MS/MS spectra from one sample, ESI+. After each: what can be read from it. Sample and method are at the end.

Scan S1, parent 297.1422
152.0322 (0.09) <C5H7NNaO3+ loss of C7H15NO2>; 168.0999 (0.16) <C7H15NNaO2+ loss of C5H7NO3>; 226.1226 (0.07); 247.1197 (0.05); 252.1208 (0.28) <C11H19NNaO4+ loss of CH3NO>; 279.0846 (0.05); 279.1325 (0.31) <C12H20N2NaO4+ loss of H2O>; 281.0513 (0.07); 283.0304 (0.21); 297.1432 (1.00) <C12H22N2NaO5+ precursor>
Assignment: Likely formula C12H22N2O5 ([M+Na]+, ion C12H22N2NaO5+). Likely class: Carboxylic acids and derivatives. Confidence 0.71. Eluted at 599 s.
Possible structures for C12H22N2O5 [M+Na]+ (probability): 7-[[(4S)-4-amino-4-carboxybutanoyl]amino]heptanoic acid, NC(CCC(=O)NCCCCCCC(=O)O)C(=O)O (0.12); something else (0.88)

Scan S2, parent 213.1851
57.0702 (0.51) <C4H9+ loss of C9H16O2>; 69.0701 (1.00) <C5H9+ loss of C8H16O2>; 83.0856 (0.79) <C6H11+ loss of C7H14O2>; 97.1014 (0.81) <C7H13+ loss of C6H12O2>; 107.0859 (0.58) <C8H11+ loss of C5H14O2>; 121.1014 (0.51); 139.0756 (0.59); 195.0610 (0.80); 195.1020 (0.53); 195.1382 (1.00)
Assignment: Likely formula C13H24O2 ([M+H]+, ion C13H25O2+). Confidence 0.81. Eluted at 600 s.

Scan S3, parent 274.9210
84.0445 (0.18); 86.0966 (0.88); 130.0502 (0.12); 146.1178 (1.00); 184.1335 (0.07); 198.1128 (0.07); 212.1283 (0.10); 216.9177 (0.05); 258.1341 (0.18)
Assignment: Formula: undetermined. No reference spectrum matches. Eluted at 604 s.

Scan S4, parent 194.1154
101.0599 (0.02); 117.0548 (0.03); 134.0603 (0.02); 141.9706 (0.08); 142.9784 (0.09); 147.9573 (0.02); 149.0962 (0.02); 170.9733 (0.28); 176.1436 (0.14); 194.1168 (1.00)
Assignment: Ion formula C9H17NNaO2+; adduct and structure open. Another ion of the same compound would help confirm this. Eluted at 607 s.

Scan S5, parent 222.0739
87.0442 (1.00) <C4H7O2+ loss of C5H6NNaO2>; 160.0759 (0.06); 162.0995 (0.07); 166.0945 (0.09); 176.1513 (0.07); 190.1227 (0.21); 194.1627 (0.14); 204.1381 (0.13); 205.1437 (0.06); 222.0731 (0.32) <C9H13NNaO4+ precursor>
Assignment: Best ion formula, uncertain: C9H13NNaO4+. Another ion of the same compound would help confirm this. Confidence 0.80. Eluted at 608 s.

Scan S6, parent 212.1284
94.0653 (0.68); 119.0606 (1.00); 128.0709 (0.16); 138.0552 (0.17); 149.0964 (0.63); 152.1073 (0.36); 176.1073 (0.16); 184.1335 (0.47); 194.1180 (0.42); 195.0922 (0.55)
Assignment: Losses from the precursor: H2O to 194.1180, CO to 184.1335, 2 H2O to 176.1073, C2H4O2 to 152.1073. Low-mass fragments fit 152.1073 C9H14NO+, 149.0964 C10H13O+, 138.0552 C7H8NO2+, 128.0709 C6H10NO2+, 94.0653 C6H8N+. Formula: undetermined. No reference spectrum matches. Eluted at 608 s.

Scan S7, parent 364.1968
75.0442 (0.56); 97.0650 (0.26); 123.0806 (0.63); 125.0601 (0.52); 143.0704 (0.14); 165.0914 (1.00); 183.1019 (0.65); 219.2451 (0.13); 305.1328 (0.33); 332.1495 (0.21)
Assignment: Candidate ion formulas, none certain: C16H30NO8+ (80% of fragment height). Assuming C16H30NO8+: fragment formulas: 183.1019 C10H15O3+, 165.0914 C10H13O2+, 143.0704 C7H11O3+, 125.0601 C7H9O2+, 123.0806 C8H11O+, 97.0650 C6H9O+, 75.0442 C3H7O2+. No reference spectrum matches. Eluted at 612 s.

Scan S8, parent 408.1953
167.0892 (0.17) <C10H15S+>; 305.1322 (0.79) <C16H21N2O2S+ loss of C4H9NO2>; 321.1270 (0.14) <C16H21N2O3S+ loss of C4H9NO>; 349.1222 (0.05) <C17H21N2O4S+ loss of C3H9N>; 364.2055 (1.00) <C19H30N3O2S+ loss of CO2>; 408.1954 (0.29) <C20H30N3O4S+ precursor>
Assignment: Best ion formula, uncertain: C20H30N3O4S+. Confidence 0.85. Eluted at 613 s.

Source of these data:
Source given for the study: environmental samples
Method: laboratory 24
Material: algae extract
Extract: PPL solid-phase extraction
Project: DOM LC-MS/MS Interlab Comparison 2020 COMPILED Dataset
